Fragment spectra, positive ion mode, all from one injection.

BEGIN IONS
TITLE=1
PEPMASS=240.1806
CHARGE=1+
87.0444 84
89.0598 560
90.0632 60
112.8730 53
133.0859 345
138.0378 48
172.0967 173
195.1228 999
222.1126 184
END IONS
Tentatively 3,6,9,12-Tetraoxatetradecan-1-ol, CCOCCOCCOCCOCCO (C10H22O5, [M+NH4]+). tR 0.9 min.
Peak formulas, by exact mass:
87.0444: C4H7O2+
89.0598: C4H9O2+
195.1228: C8H19O5+ loss of C2H7N
Structure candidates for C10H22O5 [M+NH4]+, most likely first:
3,6,9,12-Tetraoxatetradecan-1-ol, CCOCCOCCOCCOCCO (0.58)
something else (0.42)

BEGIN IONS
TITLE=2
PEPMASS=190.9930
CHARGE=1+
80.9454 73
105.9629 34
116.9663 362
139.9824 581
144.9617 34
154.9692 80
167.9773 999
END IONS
Reads as inorganic or metal-containing ion. tR 1.5 min.

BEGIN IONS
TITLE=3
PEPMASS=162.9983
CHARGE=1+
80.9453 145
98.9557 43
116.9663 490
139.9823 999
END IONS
Reads as inorganic or metal-containing ion. tR 1.2 min.

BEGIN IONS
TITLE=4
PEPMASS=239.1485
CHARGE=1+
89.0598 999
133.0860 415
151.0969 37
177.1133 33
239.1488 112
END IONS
Tentatively pentaethylene glycol, OCCOCCOCCOCCOCCO (C10H22O6, [M+H]+). tR 1.4 min.
Peak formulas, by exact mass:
89.0598: C4H9O2+
133.0860: C6H13O3+
239.1488: C10H23O6+ (precursor)
Structure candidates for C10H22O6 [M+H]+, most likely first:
pentaethylene glycol, OCCOCCOCCOCCOCCO (0.67)
something else (0.33)

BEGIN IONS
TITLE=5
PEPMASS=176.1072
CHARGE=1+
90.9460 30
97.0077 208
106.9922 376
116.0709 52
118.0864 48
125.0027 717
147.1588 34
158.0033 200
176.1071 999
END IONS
No confident formula. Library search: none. tR 0.9 min.

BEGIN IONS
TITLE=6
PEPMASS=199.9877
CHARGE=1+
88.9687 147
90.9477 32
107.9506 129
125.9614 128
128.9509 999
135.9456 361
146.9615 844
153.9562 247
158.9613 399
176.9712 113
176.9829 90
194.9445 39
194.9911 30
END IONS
Reads as inorganic or metal-containing ion. tR 0.9 min.

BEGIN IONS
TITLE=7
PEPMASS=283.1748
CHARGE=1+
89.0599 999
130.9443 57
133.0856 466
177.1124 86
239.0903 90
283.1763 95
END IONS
Tentatively Hexaethylene glycol, OCCOCCOCCOCCOCCOCCO or a related isomer (C12H26O7, [M+H]+). Likely class: Organooxygen compounds. tR 1.0 min.
Peak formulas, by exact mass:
89.0599: C4H9O2+
133.0856: C6H13O3+
177.1124: C8H17O4+
283.1763: C12H27O7+ (precursor)
Structure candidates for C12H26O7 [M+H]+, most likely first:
Hexaethylene glycol, OCCOCCOCCOCCOCCOCCO (0.48)
something else (0.52)

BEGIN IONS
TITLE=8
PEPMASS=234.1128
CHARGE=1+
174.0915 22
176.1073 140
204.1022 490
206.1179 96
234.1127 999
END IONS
Ion C13H16NO3+, likely [M+H]+ of C13H15NO3; structure open. tR 1.4 min.
Peak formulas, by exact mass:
174.0915: C11H12NO+ loss of C2H4O2
176.1073: C11H14NO+ loss of C2H2O2
204.1022: C12H14NO2+ loss of CH2O
206.1179: C12H16NO2+ loss of CO
234.1127: C13H16NO3+ (precursor)

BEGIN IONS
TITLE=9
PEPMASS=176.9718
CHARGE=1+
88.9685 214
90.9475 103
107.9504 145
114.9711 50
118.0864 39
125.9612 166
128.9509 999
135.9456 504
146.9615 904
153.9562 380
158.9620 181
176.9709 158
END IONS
Reads as inorganic or metal-containing ion. tR 1.3 min.

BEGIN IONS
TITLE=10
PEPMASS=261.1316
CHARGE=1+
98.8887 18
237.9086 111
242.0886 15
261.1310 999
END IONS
The ion is C10H22NaO6+. Another ion of the same compound would help confirm this. tR 0.9 min.

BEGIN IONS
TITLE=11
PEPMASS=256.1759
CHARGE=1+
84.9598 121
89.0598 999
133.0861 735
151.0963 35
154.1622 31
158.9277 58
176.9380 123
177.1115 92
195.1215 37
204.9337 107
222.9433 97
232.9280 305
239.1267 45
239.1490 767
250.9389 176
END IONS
[M+NH4]+ of C10H22O6; probably pentaethylene glycol, OCCOCCOCCOCCOCCO or a near isomer. Likely class: Organooxygen compounds. tR 1.0 min.
Peak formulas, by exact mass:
89.0598: C4H9O2+
133.0861: C6H13O3+
177.1115: C8H17O4+ loss of C2H9NO2
239.1490: C10H23O6+ loss of NH3
Structure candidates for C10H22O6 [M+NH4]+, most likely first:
pentaethylene glycol, OCCOCCOCCOCCOCCO (0.41)
something else (0.59)

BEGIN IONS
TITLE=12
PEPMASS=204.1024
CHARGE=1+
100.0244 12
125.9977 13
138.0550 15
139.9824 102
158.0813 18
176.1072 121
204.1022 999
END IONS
Ion C12H14NO2+, likely [M+H]+ of C12H13NO2; structure open. tR 1.4 min.
Peak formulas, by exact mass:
138.0550: C7H8NO2+ loss of C5H6
176.1072: C11H14NO+ loss of CO
204.1022: C12H14NO2+ (precursor)

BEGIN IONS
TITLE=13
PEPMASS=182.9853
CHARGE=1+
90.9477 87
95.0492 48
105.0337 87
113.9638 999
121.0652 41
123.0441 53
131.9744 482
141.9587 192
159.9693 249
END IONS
Reads as inorganic or metal-containing ion. tR 1.4 min.

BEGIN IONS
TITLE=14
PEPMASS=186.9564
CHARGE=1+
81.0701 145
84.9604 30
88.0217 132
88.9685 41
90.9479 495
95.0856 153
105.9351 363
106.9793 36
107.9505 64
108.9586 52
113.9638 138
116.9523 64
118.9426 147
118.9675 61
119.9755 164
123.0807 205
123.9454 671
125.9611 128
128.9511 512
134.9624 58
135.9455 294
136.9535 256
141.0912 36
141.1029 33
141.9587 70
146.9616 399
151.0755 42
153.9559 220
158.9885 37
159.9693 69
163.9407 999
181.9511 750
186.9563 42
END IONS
Reads as inorganic or metal-containing ion. tR 1.4 min.

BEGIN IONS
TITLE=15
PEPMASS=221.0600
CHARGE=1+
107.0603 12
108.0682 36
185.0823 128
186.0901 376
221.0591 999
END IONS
Ion C10H10ClN4+, likely [M+H]+ of C10H9ClN4; structure open. A better scan would help confirm this. tR 0.9 min.
Peak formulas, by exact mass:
185.0823: C10H9N4+ loss of HCl
186.0901: C10H10N4+•
221.0591: C10H10ClN4+ (precursor)
Structure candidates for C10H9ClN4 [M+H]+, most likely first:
4-N-(6-chloropyridazin-3-yl)benzene-1,4-diamine, Nc1ccc(Nc2ccc(Cl)nn2)cc1 (0.23)
4-N-(5-chloropyrimidin-2-yl)benzene-1,4-diamine, Nc1ccc(Nc2ncc(Cl)cn2)cc1 (0.03)
Nc1ccc(Nc2nccc(Cl)n2)cc1 (in silico) (0.03)
something else (0.71)

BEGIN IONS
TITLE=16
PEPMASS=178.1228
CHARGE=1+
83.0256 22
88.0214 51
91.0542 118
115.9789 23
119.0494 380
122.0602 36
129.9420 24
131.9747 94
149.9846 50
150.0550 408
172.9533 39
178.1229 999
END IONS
Tentative composition C11H16NO+. The call may need more than this one scan. tR 1.1 min.

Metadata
Acquired on: Q-Exactive
Preparation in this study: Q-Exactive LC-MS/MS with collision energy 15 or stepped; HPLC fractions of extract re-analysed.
Sample: run type: pooled QC
Dataset: Methylobacter Natural Product Discovery
